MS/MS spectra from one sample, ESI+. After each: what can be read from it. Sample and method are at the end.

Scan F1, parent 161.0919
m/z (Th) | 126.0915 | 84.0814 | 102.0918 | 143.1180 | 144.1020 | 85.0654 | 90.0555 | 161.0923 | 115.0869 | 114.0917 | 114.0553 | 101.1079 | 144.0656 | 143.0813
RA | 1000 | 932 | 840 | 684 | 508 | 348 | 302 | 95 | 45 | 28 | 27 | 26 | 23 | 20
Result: Ion C6H13N2O3+, likely [M+H]+ of C6H12N2O3; structure open. Likely class: Carboxylic acids and derivatives. Confidence 0.98. tR 1.2 min.
Annotated peaks: 84.0814 C5H10N+ (loss of CH3NO3) | 85.0654 C5H9O+ (loss of CH4N2O2) | 90.0555 C3H8NO2+ (loss of C3H5NO) | 102.0918 C5H12NO+ (loss of CHNO2) | 115.0869 C5H11N2O+ (loss of CH2O2) | 161.0923 precursor
Possible structures for C6H12N2O3 [M+H]+ (probability): 17% beta-Ala-Ala, CC(NC(=O)CCN)C(=O)O | 8% alanyl-L-alanine, CC(N)C(=O)NC(C)C(=O)O | 75% not listed

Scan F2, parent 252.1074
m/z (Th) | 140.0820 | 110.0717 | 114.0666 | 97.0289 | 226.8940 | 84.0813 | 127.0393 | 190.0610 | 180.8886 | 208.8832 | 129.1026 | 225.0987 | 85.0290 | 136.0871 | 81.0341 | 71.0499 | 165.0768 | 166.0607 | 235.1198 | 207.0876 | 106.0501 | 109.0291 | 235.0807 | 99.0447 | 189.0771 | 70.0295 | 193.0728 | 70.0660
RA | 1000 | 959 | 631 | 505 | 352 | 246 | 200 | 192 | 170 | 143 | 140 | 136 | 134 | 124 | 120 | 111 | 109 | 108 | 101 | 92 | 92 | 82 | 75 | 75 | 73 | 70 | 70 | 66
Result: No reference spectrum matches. No confident formula. Fragments with one fitting formula: 165.0768 C6H13O5+, 140.0820 C6H10N3O+, 136.0871 C7H10N3+, 129.1026 C6H13N2O+, 114.0666 C4H8N3O+, 110.0717 C5H8N3+, 109.0291 C6H5O2+, 106.0501 C3H8NO3+, 99.0447 C5H7O2+, 97.0289 C5H5O2+, 85.0290 C4H5O2+, 84.0813 C5H10N+, 81.0341 C5H5O+, 71.0499 C4H7O+, 70.0295 C3H4NO+. Often a marker: 110.0717 (histidine immonium), 84.0813 (lysine or pipecolate immonium); isomers are possible. tR 1.2 min.

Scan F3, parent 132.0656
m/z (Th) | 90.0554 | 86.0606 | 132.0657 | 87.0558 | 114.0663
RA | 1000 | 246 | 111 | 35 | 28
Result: Likely N-acetylalanine, CC(=O)NC(C)C(=O)O (C5H9NO3, [M+H]+). Likely class: Carboxylic acids and derivatives. Confidence 0.74. tR 1.2 min.
Annotated peaks: 86.0606 C4H8NO+ (loss of CH2O2) | 90.0554 C3H8NO2+ (loss of C2H2O) | 132.0657 precursor
Possible structures for C5H9NO3 [M+H]+ (probability): 74% N-acetylalanine, CC(=O)NC(C)C(=O)O | 26% not listed

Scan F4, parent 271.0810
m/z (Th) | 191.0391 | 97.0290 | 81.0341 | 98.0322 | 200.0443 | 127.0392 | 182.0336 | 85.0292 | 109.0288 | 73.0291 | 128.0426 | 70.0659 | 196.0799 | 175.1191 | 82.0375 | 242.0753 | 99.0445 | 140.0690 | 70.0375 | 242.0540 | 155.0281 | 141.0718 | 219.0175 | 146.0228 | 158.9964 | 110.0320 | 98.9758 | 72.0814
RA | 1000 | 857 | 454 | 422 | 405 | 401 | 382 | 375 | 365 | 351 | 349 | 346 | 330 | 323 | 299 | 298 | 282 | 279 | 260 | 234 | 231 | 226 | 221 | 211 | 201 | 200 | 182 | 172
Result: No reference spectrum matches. No confident formula. Neutral losses: C6H10O5 to 109.0288. Fragments with one fitting formula: 127.0392 C6H7O3+, 109.0288 C6H5O2+, 99.0445 C5H7O2+, 97.0290 C5H5O2+, 85.0292 C4H5O2+, 81.0341 C5H5O+, 73.0291 C3H5O2+, 70.0659 C4H8N+. Often a marker: 70.0659 (proline immonium); isomers are possible. tR 1.3 min.

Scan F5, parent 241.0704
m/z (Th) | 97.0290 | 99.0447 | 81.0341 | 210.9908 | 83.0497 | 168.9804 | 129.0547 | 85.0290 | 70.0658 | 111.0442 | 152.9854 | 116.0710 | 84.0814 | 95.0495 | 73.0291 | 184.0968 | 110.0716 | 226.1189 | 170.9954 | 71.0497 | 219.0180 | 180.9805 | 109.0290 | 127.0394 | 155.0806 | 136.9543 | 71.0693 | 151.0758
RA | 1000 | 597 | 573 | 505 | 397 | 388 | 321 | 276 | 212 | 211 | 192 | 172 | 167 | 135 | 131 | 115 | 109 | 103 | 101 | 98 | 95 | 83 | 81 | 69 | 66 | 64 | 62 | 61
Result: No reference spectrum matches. No confident formula. Fragments with one fitting formula: 151.0758 C9H11O2+, 129.0547 C6H9O3+, 127.0394 C6H7O3+, 111.0442 C6H7O2+, 110.0716 C5H8N3+, 109.0290 C6H5O2+, 99.0447 C5H7O2+, 97.0290 C5H5O2+, 95.0495 C6H7O+, 85.0290 C4H5O2+, 83.0497 C5H7O+, 81.0341 C5H5O+, 73.0291 C3H5O2+, 71.0497 C4H7O+, 70.0658 C4H8N+. Often a marker: 70.0658 (proline immonium); isomers are possible. tR 1.4 min.

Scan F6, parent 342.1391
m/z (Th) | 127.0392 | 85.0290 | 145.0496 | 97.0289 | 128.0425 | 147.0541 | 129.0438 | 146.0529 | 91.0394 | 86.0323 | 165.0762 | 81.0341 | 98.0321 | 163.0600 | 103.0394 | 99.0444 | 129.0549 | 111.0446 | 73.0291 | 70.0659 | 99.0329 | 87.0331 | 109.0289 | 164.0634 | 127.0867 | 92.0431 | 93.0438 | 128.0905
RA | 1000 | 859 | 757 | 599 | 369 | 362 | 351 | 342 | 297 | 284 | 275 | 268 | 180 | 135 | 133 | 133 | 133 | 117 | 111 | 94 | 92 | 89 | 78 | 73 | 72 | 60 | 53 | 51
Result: Ion C12H24NO10+, likely [M+NH4]+ of C12H20O10; structure open. Confidence 0.78. tR 1.4 min.
Annotated peaks: 73.0291 C3H5O2+ | 81.0341 C5H5O+ | 85.0290 C4H5O2+ | 91.0394 C3H7O3+ | 97.0289 C5H5O2+ | 99.0444 C5H7O2+ | 103.0394 C4H7O3+ | 109.0289 C6H5O2+ | 111.0446 C6H7O2+ | 127.0392 C6H7O3+ | 129.0549 C6H9O3+ | 145.0496 C6H9O4+ | 163.0600 C6H11O5+ | 165.0762 C6H13O5+

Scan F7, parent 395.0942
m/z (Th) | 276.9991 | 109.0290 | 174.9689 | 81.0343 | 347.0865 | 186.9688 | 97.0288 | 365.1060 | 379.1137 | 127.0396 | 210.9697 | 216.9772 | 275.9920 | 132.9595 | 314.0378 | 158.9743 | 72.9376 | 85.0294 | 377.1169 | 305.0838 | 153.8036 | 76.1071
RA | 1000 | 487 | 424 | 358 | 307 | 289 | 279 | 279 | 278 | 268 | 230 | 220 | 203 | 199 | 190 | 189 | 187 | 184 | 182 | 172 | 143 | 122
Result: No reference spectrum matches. No confident formula. Fragments with one fitting formula: 127.0396 C6H7O3+, 109.0290 C6H5O2+, 97.0288 C5H5O2+. tR 1.5 min.

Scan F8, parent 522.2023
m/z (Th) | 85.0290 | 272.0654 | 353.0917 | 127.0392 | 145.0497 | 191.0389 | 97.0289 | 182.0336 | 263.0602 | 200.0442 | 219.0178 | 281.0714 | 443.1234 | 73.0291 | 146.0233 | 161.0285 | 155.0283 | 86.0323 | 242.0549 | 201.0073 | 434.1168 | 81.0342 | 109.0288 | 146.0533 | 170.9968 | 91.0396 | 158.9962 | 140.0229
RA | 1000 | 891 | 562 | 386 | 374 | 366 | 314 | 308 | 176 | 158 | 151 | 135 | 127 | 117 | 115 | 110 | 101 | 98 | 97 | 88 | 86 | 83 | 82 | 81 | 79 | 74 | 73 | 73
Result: Composition C18H36NO16+; not identified further. tR 1.5 min.

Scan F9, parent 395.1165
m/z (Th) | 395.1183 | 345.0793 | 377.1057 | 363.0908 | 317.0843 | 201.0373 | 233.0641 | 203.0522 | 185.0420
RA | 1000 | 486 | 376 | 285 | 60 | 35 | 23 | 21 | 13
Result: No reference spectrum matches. Candidate ion formulas, none certain: C21H20N2O4P+ (score 0.08, explains 74%). Neutral losses: CH4O to 363.0908. tR 1.6 min.

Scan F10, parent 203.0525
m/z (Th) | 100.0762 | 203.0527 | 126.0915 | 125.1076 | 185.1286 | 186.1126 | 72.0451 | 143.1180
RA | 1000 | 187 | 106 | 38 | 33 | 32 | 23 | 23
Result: Best ion formula, uncertain: C6H12NaO6+. Some main peaks are unassigned, so the spectrum may be mixed. tR 1.7 min.

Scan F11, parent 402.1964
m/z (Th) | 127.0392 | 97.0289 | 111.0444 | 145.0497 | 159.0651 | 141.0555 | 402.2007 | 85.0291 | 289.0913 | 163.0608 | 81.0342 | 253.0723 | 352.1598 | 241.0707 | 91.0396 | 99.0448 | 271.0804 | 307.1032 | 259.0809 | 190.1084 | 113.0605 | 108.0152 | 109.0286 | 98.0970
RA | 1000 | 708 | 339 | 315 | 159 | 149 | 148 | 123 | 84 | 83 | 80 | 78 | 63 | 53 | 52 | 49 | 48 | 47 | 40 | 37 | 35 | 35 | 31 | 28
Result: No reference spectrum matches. No confident formula. Fragments with one fitting formula: 163.0608 C6H11O5+, 141.0555 C7H9O3+, 127.0392 C6H7O3+, 111.0444 C6H7O2+, 97.0289 C5H5O2+, 91.0396 C3H7O3+, 85.0291 C4H5O2+, 81.0342 C5H5O+. tR 1.7 min.

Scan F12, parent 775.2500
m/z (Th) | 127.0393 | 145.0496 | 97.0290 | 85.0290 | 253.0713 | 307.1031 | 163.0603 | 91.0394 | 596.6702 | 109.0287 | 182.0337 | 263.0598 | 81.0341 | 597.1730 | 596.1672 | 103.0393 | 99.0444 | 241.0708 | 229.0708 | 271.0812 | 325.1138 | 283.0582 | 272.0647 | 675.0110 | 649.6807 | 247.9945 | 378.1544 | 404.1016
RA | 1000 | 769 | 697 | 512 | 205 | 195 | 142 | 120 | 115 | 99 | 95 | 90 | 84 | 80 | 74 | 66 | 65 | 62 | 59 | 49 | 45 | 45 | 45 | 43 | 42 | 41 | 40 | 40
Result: Best ion formula, uncertain: C30H47O23+. Confidence 0.64. tR 1.7 min.
Annotated peaks: 81.0341 C5H5O+ | 85.0290 C4H5O2+ | 91.0394 C3H7O3+ | 97.0290 C5H5O2+ | 99.0444 C5H7O2+ | 103.0393 C4H7O3+ | 109.0287 C6H5O2+ | 127.0393 C6H7O3+ | 145.0496 C6H9O4+ | 163.0603 C6H11O5+ | 229.0708 C10H13O6+ | 241.0708 C11H13O6+ | 253.0713 C12H13O6+ | 271.0812 C12H15O7+ | 307.1031 C12H19O9+ | 325.1138 C12H21O10+
Possible structures (probability): 18% OCC1OC(OC2C3COC2C(O)C(OC2C(O)C(CO)OC(OC4C5COC4C(O)C(O)O5)C2O)O3)C(O)C(OC2OC3COC(C3O)C2O)C1O as [M+H]+ | 5% OCC1OC(OC2C3COC2C(O)C(OC2C(O)C(CO)OC(OC4C5COC4C(O)C(OC4C(O)C(O)OC(CO)C4O)O5)C2O)O3)C(O)C(O)C1O as [M+H-H2O]+ | 77% not listed

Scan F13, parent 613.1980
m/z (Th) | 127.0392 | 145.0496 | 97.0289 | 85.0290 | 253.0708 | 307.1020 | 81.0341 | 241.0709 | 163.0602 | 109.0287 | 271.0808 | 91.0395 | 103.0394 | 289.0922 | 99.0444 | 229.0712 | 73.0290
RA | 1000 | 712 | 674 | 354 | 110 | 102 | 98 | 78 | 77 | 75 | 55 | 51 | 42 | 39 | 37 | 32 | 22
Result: Best ion formula, uncertain: C24H37O18+. Confidence 0.83. tR 1.7 min.
Annotated peaks: 81.0341 C5H5O+ | 85.0290 C4H5O2+ | 91.0395 C3H7O3+ | 97.0289 C5H5O2+ | 103.0394 C4H7O3+ | 109.0287 C6H5O2+ | 127.0392 C6H7O3+ | 145.0496 C6H9O4+ | 163.0602 C6H11O5+ | 241.0709 C11H13O6+ | 253.0708 C12H13O6+

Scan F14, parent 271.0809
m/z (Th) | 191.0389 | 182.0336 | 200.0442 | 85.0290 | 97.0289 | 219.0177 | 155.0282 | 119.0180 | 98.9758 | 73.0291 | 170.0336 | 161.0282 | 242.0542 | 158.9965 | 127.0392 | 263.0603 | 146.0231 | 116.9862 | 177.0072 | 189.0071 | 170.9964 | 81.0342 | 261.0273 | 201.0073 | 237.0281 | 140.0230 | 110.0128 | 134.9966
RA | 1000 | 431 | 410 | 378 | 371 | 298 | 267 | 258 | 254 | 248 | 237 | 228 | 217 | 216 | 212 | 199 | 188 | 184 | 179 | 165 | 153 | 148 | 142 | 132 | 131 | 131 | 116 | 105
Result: Best ion formula, uncertain: C12H15O7+. This scan alone may not settle the call. Some main peaks are unassigned, so the spectrum may be mixed. tR 1.8 min.

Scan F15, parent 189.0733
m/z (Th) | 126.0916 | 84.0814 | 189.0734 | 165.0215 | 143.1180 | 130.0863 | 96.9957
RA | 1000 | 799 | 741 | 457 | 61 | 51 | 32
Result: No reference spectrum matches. No confident formula. tR 1.8 min.

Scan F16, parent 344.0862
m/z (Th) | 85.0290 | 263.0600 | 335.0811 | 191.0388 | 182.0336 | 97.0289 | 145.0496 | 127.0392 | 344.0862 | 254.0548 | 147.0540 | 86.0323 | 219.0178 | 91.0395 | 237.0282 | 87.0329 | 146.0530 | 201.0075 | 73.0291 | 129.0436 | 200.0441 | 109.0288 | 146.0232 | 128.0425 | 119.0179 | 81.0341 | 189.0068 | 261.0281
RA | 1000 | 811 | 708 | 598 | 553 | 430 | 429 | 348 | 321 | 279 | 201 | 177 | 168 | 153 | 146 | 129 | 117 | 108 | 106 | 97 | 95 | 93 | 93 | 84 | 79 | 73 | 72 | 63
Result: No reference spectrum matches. No confident formula. Neutral losses: C6H10O5 to 182.0336. Fragments with one fitting formula: 127.0392 C6H7O3+, 109.0288 C6H5O2+, 97.0289 C5H5O2+, 91.0395 C3H7O3+, 85.0290 C4H5O2+, 81.0341 C5H5O+, 73.0291 C3H5O2+. tR 1.8 min.

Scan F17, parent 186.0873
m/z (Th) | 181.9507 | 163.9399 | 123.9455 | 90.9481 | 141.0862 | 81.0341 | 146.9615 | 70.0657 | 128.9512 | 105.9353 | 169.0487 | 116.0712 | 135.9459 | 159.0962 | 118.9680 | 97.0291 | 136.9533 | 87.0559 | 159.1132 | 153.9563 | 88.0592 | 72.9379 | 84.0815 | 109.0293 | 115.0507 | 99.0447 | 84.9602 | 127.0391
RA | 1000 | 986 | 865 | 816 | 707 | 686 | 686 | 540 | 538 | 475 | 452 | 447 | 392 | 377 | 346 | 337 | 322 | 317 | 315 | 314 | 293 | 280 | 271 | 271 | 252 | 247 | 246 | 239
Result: Best ion formula, uncertain: C7H12N3O3+. Some main peaks are unassigned, so the spectrum may be mixed. tR 1.9 min.

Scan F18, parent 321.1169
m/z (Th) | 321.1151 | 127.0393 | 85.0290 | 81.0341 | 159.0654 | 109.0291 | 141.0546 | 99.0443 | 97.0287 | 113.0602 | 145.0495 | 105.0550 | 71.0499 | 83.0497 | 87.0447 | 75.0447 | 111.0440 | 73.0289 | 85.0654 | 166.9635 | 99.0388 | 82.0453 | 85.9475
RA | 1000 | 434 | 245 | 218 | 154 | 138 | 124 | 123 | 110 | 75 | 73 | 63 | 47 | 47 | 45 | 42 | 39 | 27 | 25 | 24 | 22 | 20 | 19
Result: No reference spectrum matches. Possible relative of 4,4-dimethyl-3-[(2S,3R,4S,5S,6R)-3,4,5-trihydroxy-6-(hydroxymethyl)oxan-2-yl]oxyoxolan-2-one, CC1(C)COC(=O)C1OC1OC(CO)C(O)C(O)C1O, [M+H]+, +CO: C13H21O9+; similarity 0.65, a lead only. Candidate ion formulas, none certain: C13H21O9+ (score 0.38, explains 89%). Neutral losses: C6H10O5 to 159.0654, C6H12O6 to 141.0546. Fragments with one fitting formula: 127.0393 C6H7O3+, 113.0602 C6H9O2+, 111.0440 C6H7O2+, 109.0291 C6H5O2+, 105.0550 C4H9O3+, 99.0443 C5H7O2+, 97.0287 C5H5O2+, 87.0447 C4H7O2+, 85.0654 C5H9O+, 85.0290 C4H5O2+, 83.0497 C5H7O+, 81.0341 C5H5O+, 75.0447 C3H7O2+, 73.0289 C3H5O2+, 71.0499 C4H7O+. tR 2.0 min.

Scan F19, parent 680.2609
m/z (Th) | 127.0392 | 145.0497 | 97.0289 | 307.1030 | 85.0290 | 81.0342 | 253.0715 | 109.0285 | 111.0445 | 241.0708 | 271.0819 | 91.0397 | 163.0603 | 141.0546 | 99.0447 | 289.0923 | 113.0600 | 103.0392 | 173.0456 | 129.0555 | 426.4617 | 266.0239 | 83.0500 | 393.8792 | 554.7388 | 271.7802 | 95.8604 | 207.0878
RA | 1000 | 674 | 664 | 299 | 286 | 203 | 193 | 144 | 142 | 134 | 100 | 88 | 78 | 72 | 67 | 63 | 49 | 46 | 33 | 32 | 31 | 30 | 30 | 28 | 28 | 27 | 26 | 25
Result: Ion C25H46NO20+, likely [M+NH4]+ of C25H42O20; structure open. Confidence 0.86. tR 2.0 min.
Annotated peaks: 81.0342 C5H5O+ | 85.0290 C4H5O2+ | 91.0397 C3H7O3+ | 97.0289 C5H5O2+ | 99.0447 C5H7O2+ | 103.0392 C4H7O3+ | 109.0285 C6H5O2+ | 111.0445 C6H7O2+ | 113.0600 C6H9O2+ | 127.0392 C6H7O3+ | 141.0546 C7H9O3+ | 145.0497 C6H9O4+ | 163.0603 C6H11O5+ | 241.0708 C11H13O6+ | 253.0715 C12H13O6+ | 271.0819 C12H15O7+ | 289.0923 C12H17O8+ | 307.1030 C12H19O9+

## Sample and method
Organism listed for the study: Streptomyces
MS platform: Q Exactive
Study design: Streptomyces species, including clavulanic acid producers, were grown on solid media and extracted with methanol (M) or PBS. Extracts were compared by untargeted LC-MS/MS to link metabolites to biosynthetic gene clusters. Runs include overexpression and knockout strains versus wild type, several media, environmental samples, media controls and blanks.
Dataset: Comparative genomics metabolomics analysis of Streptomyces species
